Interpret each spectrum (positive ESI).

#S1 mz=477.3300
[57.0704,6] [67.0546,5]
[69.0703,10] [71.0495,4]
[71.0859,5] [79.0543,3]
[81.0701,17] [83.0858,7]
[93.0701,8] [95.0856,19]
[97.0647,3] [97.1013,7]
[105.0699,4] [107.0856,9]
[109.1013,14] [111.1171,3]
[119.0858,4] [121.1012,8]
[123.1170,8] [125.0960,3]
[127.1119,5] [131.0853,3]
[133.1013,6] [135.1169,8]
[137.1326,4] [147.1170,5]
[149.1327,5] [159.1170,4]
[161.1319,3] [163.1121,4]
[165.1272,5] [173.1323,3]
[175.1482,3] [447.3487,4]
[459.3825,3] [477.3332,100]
Low-mass fragments fit 173.1323 C13H17+, 163.1121 C11H15O+, 161.1319 C12H17+, 159.1170 C12H15+, 149.1327 C11H17+, 147.1170 C11H15+, 137.1326 C10H17+, 131.0853 C10H11+, 127.1119 C8H15O+, 123.1170 C9H15+, 119.0858 C9H11+, 111.1171 C8H15+, 109.1013 C8H13+, 107.0856 C8H11+, 105.0699 C8H9+, 97.1013 C7H13+, 95.0856 C7H11+, 93.0701 C7H9+, 83.0858 C6H11+, 81.0701 C6H9+, 79.0543 C6H7+, 71.0859 C5H11+, 71.0495 C4H7O+, 69.0703 C5H9+, 67.0546 C5H7+, 57.0704 C4H9+. Tentative formulas, best first: C27H45N2O5+, score 0.12. Eluted at 352 s.

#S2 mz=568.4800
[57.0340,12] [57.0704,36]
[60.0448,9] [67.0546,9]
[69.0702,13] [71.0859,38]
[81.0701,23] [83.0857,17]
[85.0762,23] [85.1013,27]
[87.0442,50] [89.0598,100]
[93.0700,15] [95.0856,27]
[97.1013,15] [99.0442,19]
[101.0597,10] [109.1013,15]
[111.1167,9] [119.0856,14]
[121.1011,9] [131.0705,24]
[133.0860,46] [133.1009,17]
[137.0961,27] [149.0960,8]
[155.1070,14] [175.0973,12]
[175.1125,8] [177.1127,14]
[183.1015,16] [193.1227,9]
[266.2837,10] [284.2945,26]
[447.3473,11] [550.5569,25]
Ion formula probably C30H66NO8+. This scan alone may not settle the call. Eluted at 357 s.
Annotated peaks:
- 284.2945 = C18H38NO+
- 266.2837 = C18H36N+
- 193.1227 = C12H17O2+
- 183.1015 = C10H15O3+
- 175.1125 = C12H15O+
- 175.0973 = C8H15O4+
- 155.1070 = C9H15O2+
- 149.0960 = C10H13O+
- 137.0961 = C9H13O+
- 131.0705 = C6H11O3+
- 119.0856 = C9H11+
- 111.1167 = C8H15+
- 109.1013 = C8H13+
- 101.0597 = C5H9O2+
- 99.0442 = C5H7O2+
- 97.1013 = C7H13+
- 95.0856 = C7H11+
- 93.0700 = C7H9+
- 87.0442 = C4H7O2+
- 85.1013 = C6H13+
- 83.0857 = C6H11+
- 81.0701 = C6H9+
- 71.0859 = C5H11+
- 69.0702 = C5H9+
- 67.0546 = C5H7+
- 57.0704 = C4H9+
- 57.0340 = C3H5O+

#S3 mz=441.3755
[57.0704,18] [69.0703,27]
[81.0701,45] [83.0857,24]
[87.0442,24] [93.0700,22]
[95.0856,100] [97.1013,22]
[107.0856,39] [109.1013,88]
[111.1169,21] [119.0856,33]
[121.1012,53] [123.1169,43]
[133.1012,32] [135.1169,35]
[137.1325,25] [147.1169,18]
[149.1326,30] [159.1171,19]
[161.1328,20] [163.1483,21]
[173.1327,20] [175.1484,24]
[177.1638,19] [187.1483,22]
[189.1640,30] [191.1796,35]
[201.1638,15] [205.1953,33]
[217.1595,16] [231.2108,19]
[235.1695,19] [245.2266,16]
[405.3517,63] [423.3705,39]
Ion formula probably C30H49O2+. This scan alone may not settle the call. Eluted at 353 s.
Annotated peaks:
- 405.3517 = C30H45+ loss of 2 H2O
- 245.2266 = C18H29+
- 235.1695 = C15H23O2+
- 231.2108 = C17H27+
- 217.1595 = C15H21O+
- 205.1953 = C15H25+
- 201.1638 = C15H21+
- 191.1796 = C14H23+
- 189.1640 = C14H21+
- 187.1483 = C14H19+
- 177.1638 = C13H21+
- 175.1484 = C13H19+
- 173.1327 = C13H17+
- 163.1483 = C12H19+
- 161.1328 = C12H17+
- 159.1171 = C12H15+
- 149.1326 = C11H17+
- 147.1169 = C11H15+
- 137.1325 = C10H17+
- 123.1169 = C9H15+
- 119.0856 = C9H11+
- 111.1169 = C8H15+
- 109.1013 = C8H13+
- 107.0856 = C8H11+
- 97.1013 = C7H13+
- 95.0856 = C7H11+
- 93.0700 = C7H9+
- 87.0442 = C4H7O2+
- 83.0857 = C6H11+
- 81.0701 = C6H9+
- 69.0703 = C5H9+
- 57.0704 = C4H9+

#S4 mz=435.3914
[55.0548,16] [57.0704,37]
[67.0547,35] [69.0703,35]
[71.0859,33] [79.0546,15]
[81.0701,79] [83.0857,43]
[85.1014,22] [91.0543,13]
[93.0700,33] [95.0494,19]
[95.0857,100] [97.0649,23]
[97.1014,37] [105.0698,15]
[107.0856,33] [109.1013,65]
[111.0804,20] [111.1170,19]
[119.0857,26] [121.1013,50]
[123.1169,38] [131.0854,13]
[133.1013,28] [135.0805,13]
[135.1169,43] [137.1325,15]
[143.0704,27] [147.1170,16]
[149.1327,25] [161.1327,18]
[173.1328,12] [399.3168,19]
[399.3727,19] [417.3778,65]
Low-mass fragments fit 173.1328 C13H17+, 161.1327 C12H17+, 149.1327 C11H17+, 147.1170 C11H15+, 137.1325 C10H17+, 131.0854 C10H11+, 123.1169 C9H15+, 119.0857 C9H11+, 111.1170 C8H15+, 109.1013 C8H13+, 107.0856 C8H11+, 105.0698 C8H9+, 97.1014 C7H13+, 97.0649 C6H9O+, 95.0857 C7H11+, 95.0494 C6H7O+, 93.0700 C7H9+, 91.0543 C7H7+, 85.1014 C6H13+, 83.0857 C6H11+, 81.0701 C6H9+, 79.0546 C6H7+, 71.0859 C5H11+, 69.0703 C5H9+, 67.0547 C5H7+, 57.0704 C4H9+, 55.0548 C4H7+. Eluted at 351 s.

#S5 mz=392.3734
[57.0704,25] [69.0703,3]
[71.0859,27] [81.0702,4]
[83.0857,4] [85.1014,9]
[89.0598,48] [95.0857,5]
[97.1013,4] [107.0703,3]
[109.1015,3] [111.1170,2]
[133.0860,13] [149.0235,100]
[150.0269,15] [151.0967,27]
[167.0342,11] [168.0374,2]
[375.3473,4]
Composition C22H50NO4+; not identified further. Eluted at 359 s.
Annotated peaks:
- 375.3473 = C22H47O4+ loss of NH3
- 151.0967 = C6H15O4+
- 97.1013 = C7H13+
- 95.0857 = C7H11+
- 85.1014 = C6H13+
- 81.0702 = C6H9+
- 71.0859 = C5H11+
- 57.0704 = C4H9+

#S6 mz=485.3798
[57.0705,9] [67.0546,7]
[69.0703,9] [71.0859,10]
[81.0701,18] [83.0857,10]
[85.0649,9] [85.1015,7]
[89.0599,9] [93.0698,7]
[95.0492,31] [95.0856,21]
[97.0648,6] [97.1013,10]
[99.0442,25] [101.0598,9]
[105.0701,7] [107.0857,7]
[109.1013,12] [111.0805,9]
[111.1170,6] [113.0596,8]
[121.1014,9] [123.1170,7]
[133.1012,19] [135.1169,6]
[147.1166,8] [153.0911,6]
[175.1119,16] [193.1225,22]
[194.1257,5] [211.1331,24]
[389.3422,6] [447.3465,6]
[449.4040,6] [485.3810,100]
C26H54NaO6+; most likely C26H54O6 as [M+Na]+. No structure assigned. Another ion of the same compound would help confirm this. Eluted at 358 s.
Annotated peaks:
- 485.3810 = C26H54NaO6+ precursor
- 389.3422 = C26H45O2+ loss of H9NaO4
- 211.1331 = C12H19O3+
- 193.1225 = C12H17O2+
- 175.1119 = C12H15O+
- 153.0911 = C9H13O2+
- 147.1166 = C11H15+
- 123.1170 = C9H15+
- 113.0596 = C6H9O2+
- 111.1170 = C8H15+
- 111.0805 = C7H11O+
- 109.1013 = C8H13+
- 107.0857 = C8H11+
- 105.0701 = C8H9+
- 101.0598 = C5H9O2+
- 99.0442 = C5H7O2+
- 97.1013 = C7H13+
- 97.0648 = C6H9O+
- 95.0856 = C7H11+
- 95.0492 = C6H7O+
- 93.0698 = C7H9+
- 85.1015 = C6H13+
- 85.0649 = C5H9O+
- 83.0857 = C6H11+
- 81.0701 = C6H9+
- 71.0859 = C5H11+
- 69.0703 = C5H9+
- 67.0546 = C5H7+
- 57.0705 = C4H9+

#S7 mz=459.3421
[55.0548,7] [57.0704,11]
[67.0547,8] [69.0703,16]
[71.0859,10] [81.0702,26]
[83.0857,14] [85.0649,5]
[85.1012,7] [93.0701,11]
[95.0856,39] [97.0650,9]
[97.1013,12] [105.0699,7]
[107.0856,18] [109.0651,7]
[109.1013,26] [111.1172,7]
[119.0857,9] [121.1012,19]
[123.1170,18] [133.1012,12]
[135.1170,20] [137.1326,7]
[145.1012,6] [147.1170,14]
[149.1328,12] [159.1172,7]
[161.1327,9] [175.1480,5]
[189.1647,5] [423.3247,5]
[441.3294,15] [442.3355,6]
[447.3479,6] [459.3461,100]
Low-mass fragments fit 161.1327 C12H17+, 159.1172 C12H15+, 149.1328 C11H17+, 147.1170 C11H15+, 145.1012 C11H13+, 137.1326 C10H17+, 123.1170 C9H15+, 119.0857 C9H11+, 111.1172 C8H15+, 109.1013 C8H13+, 109.0651 C7H9O+, 107.0856 C8H11+, 105.0699 C8H9+, 97.1013 C7H13+, 97.0650 C6H9O+, 95.0856 C7H11+, 93.0701 C7H9+, 85.1012 C6H13+, 85.0649 C5H9O+, 83.0857 C6H11+, 81.0702 C6H9+, 71.0859 C5H11+, 69.0703 C5H9+, 67.0547 C5H7+, 57.0704 C4H9+, 55.0548 C4H7+. Eluted at 350 s.

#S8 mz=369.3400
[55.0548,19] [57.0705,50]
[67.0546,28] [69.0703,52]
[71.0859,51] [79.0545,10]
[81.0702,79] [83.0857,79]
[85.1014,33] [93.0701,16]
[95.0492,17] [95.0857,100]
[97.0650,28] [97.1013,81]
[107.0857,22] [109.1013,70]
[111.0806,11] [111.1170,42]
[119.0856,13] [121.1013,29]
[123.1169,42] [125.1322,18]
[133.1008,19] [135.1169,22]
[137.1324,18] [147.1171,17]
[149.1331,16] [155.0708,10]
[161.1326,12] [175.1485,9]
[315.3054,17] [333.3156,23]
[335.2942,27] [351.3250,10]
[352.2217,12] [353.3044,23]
Low-mass fragments fit 161.1326 C12H17+, 155.0708 C8H11O3+, 149.1331 C11H17+, 147.1171 C11H15+, 137.1324 C10H17+, 125.1322 C9H17+, 123.1169 C9H15+, 119.0856 C9H11+, 111.1170 C8H15+, 109.1013 C8H13+, 107.0857 C8H11+, 97.1013 C7H13+, 97.0650 C6H9O+, 95.0857 C7H11+, 93.0701 C7H9+, 85.1014 C6H13+, 83.0857 C6H11+, 81.0702 C6H9+, 79.0545 C6H7+, 71.0859 C5H11+, 69.0703 C5H9+, 67.0546 C5H7+, 57.0705 C4H9+, 55.0548 C4H7+. Eluted at 352 s.

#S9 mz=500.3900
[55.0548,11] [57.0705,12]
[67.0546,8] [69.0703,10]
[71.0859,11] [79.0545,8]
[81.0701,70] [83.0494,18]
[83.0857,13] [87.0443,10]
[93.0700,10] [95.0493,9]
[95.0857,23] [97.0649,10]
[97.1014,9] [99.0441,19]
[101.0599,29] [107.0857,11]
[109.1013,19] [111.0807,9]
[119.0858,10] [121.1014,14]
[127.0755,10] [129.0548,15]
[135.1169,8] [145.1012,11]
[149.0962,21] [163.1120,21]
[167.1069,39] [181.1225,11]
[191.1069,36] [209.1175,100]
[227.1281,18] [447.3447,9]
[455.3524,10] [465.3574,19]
Low-mass fragments fit 163.1120 C11H15O+, 145.1012 C11H13+, 129.0548 C6H9O3+, 119.0858 C9H11+, 111.0807 C7H11O+, 109.1013 C8H13+, 107.0857 C8H11+, 101.0599 C5H9O2+, 97.1014 C7H13+, 97.0649 C6H9O+, 95.0857 C7H11+, 95.0493 C6H7O+, 93.0700 C7H9+, 87.0443 C4H7O2+, 83.0857 C6H11+, 83.0494 C5H7O+, 81.0701 C6H9+, 79.0545 C6H7+, 71.0859 C5H11+, 69.0703 C5H9+, 67.0546 C5H7+, 57.0705 C4H9+, 55.0548 C4H7+. Eluted at 350 s.

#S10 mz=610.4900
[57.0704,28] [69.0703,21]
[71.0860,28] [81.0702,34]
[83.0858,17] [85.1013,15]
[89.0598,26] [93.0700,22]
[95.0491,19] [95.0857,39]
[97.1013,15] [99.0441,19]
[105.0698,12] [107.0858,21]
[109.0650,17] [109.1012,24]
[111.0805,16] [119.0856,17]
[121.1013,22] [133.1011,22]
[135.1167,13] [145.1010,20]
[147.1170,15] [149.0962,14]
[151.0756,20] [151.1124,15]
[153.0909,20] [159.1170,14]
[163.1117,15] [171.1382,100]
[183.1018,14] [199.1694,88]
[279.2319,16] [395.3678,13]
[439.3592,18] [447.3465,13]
Ion formula probably C32H68NO9+. Eluted at 356 s.
Structure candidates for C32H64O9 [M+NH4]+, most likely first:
- CCCCCCCCCC(=O)OCCOCCOCCOCCOCCOCCOCCOCCCCCCCC 29%
- CCCCCCCCCCOCCOCCOCCOCCOCCOCCOCCOC(=O)CCCCCCC 18%
- none of these 53%
Annotated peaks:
- 279.2319 = C18H31O2+
- 199.1694 = C12H23O2+
- 183.1018 = C10H15O3+
- 171.1382 = C10H19O2+
- 163.1117 = C11H15O+
- 159.1170 = C12H15+
- 153.0909 = C9H13O2+
- 151.1124 = C10H15O+
- 151.0756 = C9H11O2+
- 149.0962 = C10H13O+
- 147.1170 = C11H15+
- 145.1010 = C11H13+
- 119.0856 = C9H11+
- 111.0805 = C7H11O+
- 109.1012 = C8H13+
- 109.0650 = C7H9O+
- 107.0858 = C8H11+
- 105.0698 = C8H9+
- 99.0441 = C5H7O2+
- 97.1013 = C7H13+
- 95.0857 = C7H11+
- 95.0491 = C6H7O+
- 93.0700 = C7H9+
- 85.1013 = C6H13+
- 83.0858 = C6H11+
- 81.0702 = C6H9+
- 71.0860 = C5H11+
- 69.0703 = C5H9+
- 57.0704 = C4H9+

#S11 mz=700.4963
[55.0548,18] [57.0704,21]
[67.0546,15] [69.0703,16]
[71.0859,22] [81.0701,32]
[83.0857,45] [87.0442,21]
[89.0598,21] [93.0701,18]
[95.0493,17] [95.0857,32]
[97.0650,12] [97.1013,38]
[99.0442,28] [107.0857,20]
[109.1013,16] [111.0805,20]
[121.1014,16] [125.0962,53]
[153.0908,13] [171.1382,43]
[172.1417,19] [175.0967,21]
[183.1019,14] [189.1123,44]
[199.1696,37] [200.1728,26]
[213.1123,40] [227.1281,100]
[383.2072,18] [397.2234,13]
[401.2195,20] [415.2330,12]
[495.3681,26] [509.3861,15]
Ion formula probably C38H70NO10+. Eluted at 352 s.
Annotated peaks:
- 509.3861 = C30H53O6+
- 495.3681 = C29H51O6+
- 415.2330 = C21H35O8+
- 401.2195 = C20H33O8+
- 397.2234 = C21H33O7+
- 383.2072 = C20H31O7+
- 227.1281 = C12H19O4+
- 213.1123 = C11H17O4+
- 199.1696 = C12H23O2+
- 189.1123 = C9H17O4+
- 183.1019 = C10H15O3+
- 175.0967 = C8H15O4+
- 171.1382 = C10H19O2+
- 153.0908 = C9H13O2+
- 125.0962 = C8H13O+
- 111.0805 = C7H11O+
- 109.1013 = C8H13+
- 107.0857 = C8H11+
- 99.0442 = C5H7O2+
- 97.1013 = C7H13+
- 97.0650 = C6H9O+
- 95.0857 = C7H11+
- 95.0493 = C6H7O+
- 93.0701 = C7H9+
- 87.0442 = C4H7O2+
- 83.0857 = C6H11+
- 81.0701 = C6H9+
- 71.0859 = C5H11+
- 69.0703 = C5H9+
- 67.0546 = C5H7+
- 57.0704 = C4H9+
- 55.0548 = C4H7+

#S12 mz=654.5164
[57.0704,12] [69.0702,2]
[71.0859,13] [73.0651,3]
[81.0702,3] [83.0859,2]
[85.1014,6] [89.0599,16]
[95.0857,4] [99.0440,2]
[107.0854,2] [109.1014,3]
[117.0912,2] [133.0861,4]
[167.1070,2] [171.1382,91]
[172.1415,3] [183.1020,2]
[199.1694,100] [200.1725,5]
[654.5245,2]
Ion formula probably C34H72NO10+. This scan alone may not settle the call. Eluted at 353 s.
Structure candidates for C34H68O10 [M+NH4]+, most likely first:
- CCCCCCCCCCCCCCCCCC(=O)OCCOCCOCCOCCOCCOCCOCCOCCO 31%
- none of these 69%
Annotated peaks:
- 199.1694 = C12H23O2+
- 171.1382 = C10H19O2+
- 95.0857 = C7H11+
- 85.1014 = C6H13+
- 71.0859 = C5H11+
- 57.0704 = C4H9+

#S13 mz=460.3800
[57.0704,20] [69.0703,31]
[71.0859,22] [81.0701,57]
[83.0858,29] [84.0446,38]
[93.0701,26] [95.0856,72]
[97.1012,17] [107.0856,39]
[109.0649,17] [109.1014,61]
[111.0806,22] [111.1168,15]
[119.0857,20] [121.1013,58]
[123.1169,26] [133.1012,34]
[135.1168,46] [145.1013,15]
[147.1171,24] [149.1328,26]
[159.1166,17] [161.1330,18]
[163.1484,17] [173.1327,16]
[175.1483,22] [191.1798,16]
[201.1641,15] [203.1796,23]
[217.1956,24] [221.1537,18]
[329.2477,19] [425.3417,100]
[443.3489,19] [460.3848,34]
Ion formula probably C29H50NO3+. Eluted at 355 s.
Annotated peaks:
- 425.3417 = C29H45O2+ loss of H2O + NH3
- 329.2477 = C22H33O2+
- 221.1537 = C14H21O2+
- 217.1956 = C16H25+
- 203.1796 = C15H23+
- 201.1641 = C15H21+
- 191.1798 = C14H23+
- 175.1483 = C13H19+
- 173.1327 = C13H17+
- 163.1484 = C12H19+
- 161.1330 = C12H17+
- 159.1166 = C12H15+
- 149.1328 = C11H17+
- 147.1171 = C11H15+
- 145.1013 = C11H13+
- 123.1169 = C9H15+
- 119.0857 = C9H11+
- 111.1168 = C8H15+
- 111.0806 = C7H11O+
- 109.1014 = C8H13+
- 109.0649 = C7H9O+
- 107.0856 = C8H11+
- 97.1012 = C7H13+
- 95.0856 = C7H11+
- 93.0701 = C7H9+
- 83.0858 = C6H11+
- 81.0701 = C6H9+
- 71.0859 = C5H11+
- 69.0703 = C5H9+
- 57.0704 = C4H9+

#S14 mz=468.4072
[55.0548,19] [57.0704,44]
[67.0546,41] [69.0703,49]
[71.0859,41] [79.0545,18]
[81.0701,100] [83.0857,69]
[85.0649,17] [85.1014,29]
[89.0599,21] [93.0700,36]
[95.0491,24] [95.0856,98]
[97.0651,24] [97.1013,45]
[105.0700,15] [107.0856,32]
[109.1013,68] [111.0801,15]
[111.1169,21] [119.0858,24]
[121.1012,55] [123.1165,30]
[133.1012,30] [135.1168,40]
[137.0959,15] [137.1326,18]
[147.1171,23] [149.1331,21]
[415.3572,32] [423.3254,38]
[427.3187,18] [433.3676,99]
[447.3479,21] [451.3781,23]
Ion formula probably C28H54NO4+. Eluted at 352 s.
Annotated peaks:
- 451.3781 = C28H51O4+ loss of NH3
- 433.3676 = C28H49O3+ loss of H2O + NH3
- 415.3572 = C28H47O2+ loss of 2 H2O + NH3
- 149.1331 = C11H17+
- 147.1171 = C11H15+
- 137.1326 = C10H17+
- 137.0959 = C9H13O+
- 123.1165 = C9H15+
- 119.0858 = C9H11+
- 111.1169 = C8H15+
- 111.0801 = C7H11O+
- 109.1013 = C8H13+
- 107.0856 = C8H11+
- 105.0700 = C8H9+
- 97.1013 = C7H13+
- 97.0651 = C6H9O+
- 95.0856 = C7H11+
- 95.0491 = C6H7O+
- 93.0700 = C7H9+
- 85.1014 = C6H13+
- 85.0649 = C5H9O+
- 83.0857 = C6H11+
- 81.0701 = C6H9+
- 79.0545 = C6H7+
- 71.0859 = C5H11+
- 69.0703 = C5H9+
- 67.0546 = C5H7+
- 57.0704 = C4H9+
- 55.0548 = C4H7+

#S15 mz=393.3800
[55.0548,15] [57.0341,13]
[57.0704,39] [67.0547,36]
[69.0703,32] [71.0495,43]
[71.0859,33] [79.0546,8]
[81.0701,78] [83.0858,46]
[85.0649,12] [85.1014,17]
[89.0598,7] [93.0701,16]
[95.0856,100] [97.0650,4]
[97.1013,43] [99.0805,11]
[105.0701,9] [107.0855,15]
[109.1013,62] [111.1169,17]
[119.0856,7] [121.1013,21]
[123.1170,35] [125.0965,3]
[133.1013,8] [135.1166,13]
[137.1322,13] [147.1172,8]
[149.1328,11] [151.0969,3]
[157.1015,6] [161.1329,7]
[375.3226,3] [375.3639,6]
Low-mass fragments fit 161.1329 C12H17+, 157.1015 C12H13+, 149.1328 C11H17+, 147.1172 C11H15+, 137.1322 C10H17+, 123.1170 C9H15+, 119.0856 C9H11+, 111.1169 C8H15+, 109.1013 C8H13+, 107.0855 C8H11+, 105.0701 C8H9+, 97.1013 C7H13+, 95.0856 C7H11+, 93.0701 C7H9+, 89.0598 C4H9O2+, 85.1014 C6H13+, 85.0649 C5H9O+, 83.0858 C6H11+, 81.0701 C6H9+, 79.0546 C6H7+, 71.0859 C5H11+, 71.0495 C4H7O+, 69.0703 C5H9+, 67.0547 C5H7+, 57.0704 C4H9+, 57.0341 C3H5O+, 55.0548 C4H7+. Eluted at 355 s.

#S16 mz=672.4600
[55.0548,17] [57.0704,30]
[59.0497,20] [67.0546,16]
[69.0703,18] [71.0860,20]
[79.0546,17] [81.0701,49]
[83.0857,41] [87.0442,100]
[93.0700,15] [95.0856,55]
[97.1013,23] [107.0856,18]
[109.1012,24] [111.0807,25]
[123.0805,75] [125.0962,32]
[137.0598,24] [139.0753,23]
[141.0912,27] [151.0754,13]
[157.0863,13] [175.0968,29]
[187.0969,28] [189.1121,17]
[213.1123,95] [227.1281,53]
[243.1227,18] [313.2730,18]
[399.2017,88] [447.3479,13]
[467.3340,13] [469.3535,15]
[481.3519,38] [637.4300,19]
Ion formula probably C34H68NNaO8P+. Another ion of the same compound would help confirm this. Eluted at 350 s.
Annotated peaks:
- 313.2730 = C19H37O3+
- 243.1227 = C12H19O5+
- 227.1281 = C12H19O4+
- 213.1123 = C11H17O4+
- 189.1121 = C9H17O4+
- 187.0969 = C9H15O4+
- 175.0968 = C8H15O4+
- 157.0863 = C8H13O3+
- 151.0754 = C9H11O2+
- 141.0912 = C8H13O2+
- 139.0753 = C8H11O2+
- 137.0598 = C8H9O2+
- 125.0962 = C8H13O+
- 123.0805 = C8H11O+
- 111.0807 = C7H11O+
- 109.1012 = C8H13+
- 107.0856 = C8H11+
- 97.1013 = C7H13+
- 95.0856 = C7H11+
- 93.0700 = C7H9+
- 87.0442 = C4H7O2+
- 83.0857 = C6H11+
- 81.0701 = C6H9+
- 79.0546 = C6H7+
- 71.0860 = C5H11+
- 69.0703 = C5H9+
- 67.0546 = C5H7+
- 59.0497 = C3H7O+
- 57.0704 = C4H9+
- 55.0548 = C4H7+

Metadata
Source: Homo sapiens
MS platform: Q Exactive
Study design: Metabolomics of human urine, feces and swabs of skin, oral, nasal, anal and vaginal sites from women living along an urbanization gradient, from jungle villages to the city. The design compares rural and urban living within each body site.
Sample: clinical group: healthy; method: C18 positive ESI, Q Exactive; material: oral cavity; extract: ethanol-water (9:1)
Dataset: Amerindians UrbanizationGradient
Tags: feces, urine, skin, urban
